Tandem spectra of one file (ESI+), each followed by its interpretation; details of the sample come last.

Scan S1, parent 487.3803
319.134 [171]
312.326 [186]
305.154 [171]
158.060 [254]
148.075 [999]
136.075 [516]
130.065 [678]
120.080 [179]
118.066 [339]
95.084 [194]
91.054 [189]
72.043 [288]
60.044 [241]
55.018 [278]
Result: Fragments with one fitting formula: 130.065 C9H8N+, 120.080 C8H10N+, 118.066 C8H8N+, 91.054 C7H7+, 72.043 C3H6NO+, 60.044 C2H6NO+, 55.018 C3H3O+. Often a marker: 130.065 (indole methylene), 120.080 (phenylalanine immonium), 91.054 (benzyl or tropylium); isomers are possible. Formula: undetermined. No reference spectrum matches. Observed at 379 s.

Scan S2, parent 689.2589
689.257 [357] <C37H38N4NaO8+ precursor>
615.219 [497]
602.245 [999]
598.273 [379]
598.220 [429]
597.267 [459]
587.221 [357]
537.248 [591]
526.263 [393] <C36H34N2O2+•>
519.237 [405]
510.259 [614]
509.255 [506]
449.195 [361]
376.170 [355]
Result: Ion formula probably C37H38N4NaO8+. This ion alone may not settle the call. Observed at 324 s.

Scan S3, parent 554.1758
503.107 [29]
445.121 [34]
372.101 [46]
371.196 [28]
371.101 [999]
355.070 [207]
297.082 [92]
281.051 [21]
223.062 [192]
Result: Reads as siloxane background ion. Observed at 320 s.

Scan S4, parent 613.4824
613.482 [999] <C39H65O5+ precursor>
595.472 [172] <C39H63O4+ loss of H2O>
539.446 [27] <C36H59O3+ loss of C3H6O2>
521.437 [40] <C36H57O2+ loss of C3H8O3>
503.373 [27] <C31H51O5+>
337.273 [37] <C21H37O3+>
335.256 [135] <C21H35O3+>
333.242 [59] <C21H33O3+>
261.223 [36]
259.204 [28] <C18H27O+>
175.148 [28] <C13H19+>
109.100 [64] <C8H13+>
95.085 [68] <C7H11+>
83.084 [28] <C6H11+>
Result: Ion formula probably C39H65O5+. Observed at 339 s.

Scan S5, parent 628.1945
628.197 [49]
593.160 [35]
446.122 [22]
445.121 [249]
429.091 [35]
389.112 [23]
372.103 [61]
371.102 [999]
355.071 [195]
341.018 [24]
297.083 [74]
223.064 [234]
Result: Reads as siloxane background ion. Observed at 359 s.

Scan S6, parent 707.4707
707.471 [999] <C38H68NaO10+ precursor>
633.434 [14]
384.245 [16]
383.240 [697]
325.238 [166] <C19H33O4+>
269.212 [61] <C16H29O3+>
215.178 [16]
205.194 [21]
125.096 [26]
121.101 [22]
109.101 [19]
Result: Ion formula probably C38H68NaO10+. This ion alone may not settle the call. Observed at 368 s.

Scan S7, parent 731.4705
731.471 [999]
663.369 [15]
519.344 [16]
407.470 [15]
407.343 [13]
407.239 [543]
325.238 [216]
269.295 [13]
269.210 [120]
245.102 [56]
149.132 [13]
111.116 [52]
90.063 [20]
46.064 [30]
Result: Fragments with one fitting formula: 111.116 C8H15+, 46.064 C2H8N+. Formula: undetermined. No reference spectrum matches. Observed at 369 s.

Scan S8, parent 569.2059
569.202 [488] <C30H34ClN2O7+ precursor>
257.152 [64] <C17H21O2+>
256.042 [38]
256.020 [115] <C7H11ClNO7+>
230.041 [361] <C6H13ClNO6+>
229.269 [58]
225.140 [28]
225.063 [419] <C7H14ClN2O4+>
210.028 [447]
203.191 [150]
194.014 [162]
121.101 [90] <C9H13+>
120.102 [201] <C5H14NO2+>
46.064 [999] <C2H8N+>
Result: [M+H]+ of C30H33ClN2O7; best candidate, uncertain: CCC(=O)c1ccc(Cl)cc1-c1cc(=O)n(C(CCOC(C)(C)C)C(=O)Nc2ccc(C(=O)O)cc2)cc1OC. A better scan would help confirm this. Observed at 369 s.
Possible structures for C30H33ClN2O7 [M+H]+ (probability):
- CCC(=O)c1ccc(Cl)cc1-c1cc(=O)n(C(CCOC(C)(C)C)C(=O)Nc2ccc(C(=O)O)cc2)cc1OC (64%)
- not listed (36%)

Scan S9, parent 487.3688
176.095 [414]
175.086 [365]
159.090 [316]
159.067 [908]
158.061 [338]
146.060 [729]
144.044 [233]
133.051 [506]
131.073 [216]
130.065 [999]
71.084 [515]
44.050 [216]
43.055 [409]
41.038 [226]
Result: Fragments with one fitting formula: 130.065 C9H8N+, 71.084 C5H11+, 44.050 C2H6N+, 43.055 C3H7+, 41.038 C3H5+. Often a marker: 130.065 (indole methylene); isomers are possible. Formula: undetermined. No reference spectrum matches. Observed at 389 s.

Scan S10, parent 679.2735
679.274 [999] <C36H40N4NaO8+ precursor>
661.269 [21]
647.249 [75] <C35H36N4NaO7+ loss of CH4O>
636.286 [63]
635.404 [23]
635.286 [904] <C35H40N4NaO6+ loss of CO2>
620.258 [68]
619.254 [47]
617.273 [34]
605.238 [85]
603.259 [137]
575.266 [151]
571.234 [24]
57.033 [25]
Result: Ion formula probably C36H40N4NaO8+. Observed at 323 s.
Possible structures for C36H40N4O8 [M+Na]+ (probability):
- Cc1c2[nH]c(c1CCC(=O)O)C=c1[nH]c(c(CCC(=O)O)c1C)=Cc1[nH]c(c(CCC(=O)O)c1C)C=c1[nH]c(c(CCC(=O)O)c1C)=C2 (8%)
- CCc1c(C)c2cc3[nH]c(cc4nc(c(CC(=O)OC)c5nc(cc1[nH]2)C(C)=C5C(=O)OC)C(CCC(=O)OC)C4C)c(C)c3C(=O)O (4%)
- not listed (88%)

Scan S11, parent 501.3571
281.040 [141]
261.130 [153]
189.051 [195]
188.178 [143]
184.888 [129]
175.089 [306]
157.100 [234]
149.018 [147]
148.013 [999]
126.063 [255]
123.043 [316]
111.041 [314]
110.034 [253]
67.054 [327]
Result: Fragments with one fitting formula: 67.054 C5H7+. Formula: undetermined. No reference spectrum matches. Observed at 377 s.

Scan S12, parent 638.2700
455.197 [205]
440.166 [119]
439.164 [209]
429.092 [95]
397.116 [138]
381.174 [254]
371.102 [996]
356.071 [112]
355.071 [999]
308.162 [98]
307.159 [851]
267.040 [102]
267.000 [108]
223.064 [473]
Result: Reads as siloxane background ion. Observed at 401 s.

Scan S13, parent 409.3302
186.222 [999]
177.088 [75]
169.083 [62]
151.075 [113] <C9H11O2+>
103.055 [74]
95.087 [102]
91.054 [75] <C7H7+>
81.069 [110] <C6H9+>
74.095 [82]
71.086 [211] <C5H11+>
69.069 [70] <C5H9+>
57.069 [700] <C4H9+>
43.054 [373] <C3H7+>
41.038 [161] <C3H5+>
Result: Ion formula probably C25H45O4+. This spectrum alone may not be enough to confirm it. Observed at 330 s.

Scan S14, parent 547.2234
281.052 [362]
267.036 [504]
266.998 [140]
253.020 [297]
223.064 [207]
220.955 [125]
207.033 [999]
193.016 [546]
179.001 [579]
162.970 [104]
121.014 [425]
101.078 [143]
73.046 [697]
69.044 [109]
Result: Reads as siloxane background ion. Observed at 371 s.

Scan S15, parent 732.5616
571.514 [135]
570.628 [21]
570.511 [999] <C34H68NO5+>
552.499 [490] <C34H66NO4+>
534.489 [78] <C34H64NO3+>
516.478 [35]
280.263 [49] <C18H34NO+>
245.227 [21]
60.044 [22]
46.065 [39]
Result: Tentatively the lipid HexCer 34:1;O4 (C40H77NO10, [M+H]+). Observed at 338 s.

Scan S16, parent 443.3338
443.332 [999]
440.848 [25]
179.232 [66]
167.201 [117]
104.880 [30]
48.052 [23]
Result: Ion formula probably C23H48NaO6+. A better scan would help confirm this. Observed at 400 s.

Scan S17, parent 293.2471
293.247 [98] <C19H33O2+ precursor>
149.098 [86]
135.115 [80]
123.117 [265] <C9H15+>
121.101 [207] <C9H13+>
109.101 [505] <C8H13+>
107.084 [127]
95.085 [744] <C7H11+>
93.068 [177]
83.085 [97] <C6H11+>
82.072 [77]
81.069 [999] <C6H9+>
69.070 [190] <C5H9+>
67.054 [873] <C5H7+>
Result: Tentatively the lipid FA 18:3 methyl ester (C19H32O2, [M+H]+). Observed at 332 s.

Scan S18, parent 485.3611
485.361 [999] <C29H50NaO4+ precursor>
417.364 [223]
219.062 [139] <C10H12NaO4+>
217.113 [16]
186.221 [374]
148.113 [32]
148.088 [110] <C10H12O+•>
148.049 [531]
137.157 [137]
137.133 [377] <C10H17+>
109.013 [47]
108.996 [164]
97.922 [33]
Result: Ion formula probably C29H50NaO4+. This ion alone may not settle the call. Observed at 378 s.

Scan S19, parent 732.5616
552.500 [656] <C34H66NO4+>
534.488 [288] <C34H64NO3+>
298.274 [525] <C18H36NO2+>
280.263 [708] <C18H34NO+>
272.260 [145]
263.235 [160] <C18H31O+>
262.255 [999]
250.251 [100] <C17H32N+>
121.100 [149] <C9H13+>
107.086 [134] <C8H11+>
97.100 [151] <C7H13+>
95.085 [170] <C7H11+>
81.070 [185] <C6H9+>
60.044 [806] <C2H6NO+>
Result: The ion is C40H78NO10+. Likely class: Sphingolipids. Observed at 347 s.

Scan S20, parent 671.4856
671.485 [999] <C39H68NaO7+ precursor>
654.477 [17]
653.475 [120] <C39H66NaO6+ loss of H2O>
600.396 [19] <C34H57NaO7+•>
584.398 [14]
583.398 [101] <C34H56NaO6+ loss of C5H12O>
571.394 [24] <C33H56NaO6+>
553.388 [41] <C33H54NaO5+>
542.388 [16]
502.359 [47] <C29H51NaO5+•>
501.351 [37] <C29H50NaO5+>
433.080 [14]
418.268 [25]
273.105 [15]
Result: Ion formula probably C39H68NaO7+. A better scan would help confirm this. Observed at 398 s.
Possible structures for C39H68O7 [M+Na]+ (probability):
- Uvaricin, CCCCCCCCCCC(OC(C)=O)C1CCC(C2CCC(C(O)CCCCCCCCCCCCC3=CC(C)OC3=O)O2)O1 (11%)
- not listed (89%)

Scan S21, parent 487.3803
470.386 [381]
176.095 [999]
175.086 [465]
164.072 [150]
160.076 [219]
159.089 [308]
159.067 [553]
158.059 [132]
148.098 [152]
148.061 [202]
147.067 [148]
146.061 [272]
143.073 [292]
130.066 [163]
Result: Fragments with one fitting formula: 130.066 C9H8N+. Often a marker: 130.066 (indole methylene); isomers are possible. Formula: undetermined. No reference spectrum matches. Observed at 392 s.

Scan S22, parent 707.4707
707.471 [999] <C38H68NaO10+ precursor>
383.311 [21]
383.240 [740]
347.216 [24]
325.237 [138] <C19H33O4+>
269.212 [67] <C16H29O3+>
223.204 [17]
205.195 [22]
134.982 [19]
125.096 [19]
67.054 [26]
Result: Ion formula probably C38H68NaO10+. This ion alone may not settle the call. Observed at 376 s.

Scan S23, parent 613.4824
613.482 [999] <C39H65O5+ precursor>
595.472 [180] <C39H63O4+ loss of H2O>
543.403 [26] <C34H55O5+ loss of C5H10>
503.375 [33] <C31H51O5+>
337.273 [52] <C21H37O3+>
335.258 [146] <C21H35O3+>
333.243 [72] <C21H33O3+>
261.221 [61] <C18H29O+>
259.207 [60]
161.132 [30] <C12H17+>
123.116 [26] <C9H15+>
109.101 [31] <C8H13+>
107.084 [27]
81.069 [29] <C6H9+>
Result: Ion formula probably C39H65O5+. Observed at 338 s.

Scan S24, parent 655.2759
622.278 [593]
593.237 [304] <C34H33N4O6+ loss of C2H6O2>
563.263 [811]
562.256 [255]
547.236 [612] <C33H31N4O4+>
535.233 [999]
533.254 [223]
521.216 [473]
505.221 [466]
503.206 [408]
476.219 [455]
475.212 [651] <C30H27N4O2+>
449.188 [258]
381.109 [223]
Result: Ion formula probably C36H39N4O8+. Observed at 349 s.

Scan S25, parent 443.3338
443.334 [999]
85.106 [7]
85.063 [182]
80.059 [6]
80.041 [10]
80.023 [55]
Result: Ion formula probably C23H48NaO6+. A better scan would help confirm this. Observed at 396 s.

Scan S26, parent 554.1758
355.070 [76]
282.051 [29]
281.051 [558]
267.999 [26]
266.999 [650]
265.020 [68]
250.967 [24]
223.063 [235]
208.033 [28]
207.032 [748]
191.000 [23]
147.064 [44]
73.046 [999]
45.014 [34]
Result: Reads as siloxane background ion. Observed at 317 s.

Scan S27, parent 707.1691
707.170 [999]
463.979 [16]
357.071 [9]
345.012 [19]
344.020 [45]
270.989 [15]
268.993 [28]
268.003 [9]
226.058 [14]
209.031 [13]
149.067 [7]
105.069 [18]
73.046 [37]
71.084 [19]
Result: Fragments with one fitting formula: 105.069 C8H9+, 71.084 C5H11+. Formula: undetermined. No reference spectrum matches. Observed at 390 s.

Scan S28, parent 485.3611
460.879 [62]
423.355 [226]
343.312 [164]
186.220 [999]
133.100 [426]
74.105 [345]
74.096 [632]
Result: Fragments with one fitting formula: 133.100 C10H13+, 74.096 C4H12N+. Formula: undetermined. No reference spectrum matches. Observed at 327 s.

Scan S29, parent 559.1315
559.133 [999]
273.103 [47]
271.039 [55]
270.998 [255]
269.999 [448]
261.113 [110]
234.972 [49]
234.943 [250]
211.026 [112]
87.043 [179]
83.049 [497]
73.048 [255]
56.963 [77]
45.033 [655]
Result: Fragments with one fitting formula: 87.043 C4H7O2+, 45.033 C2H5O+. Formula: undetermined. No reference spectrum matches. Observed at 314 s.

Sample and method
Species: Thapsia garganica
Preparation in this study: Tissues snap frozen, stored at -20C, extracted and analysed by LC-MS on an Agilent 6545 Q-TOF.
Study: Thapsia Chemical Defense
Keywords: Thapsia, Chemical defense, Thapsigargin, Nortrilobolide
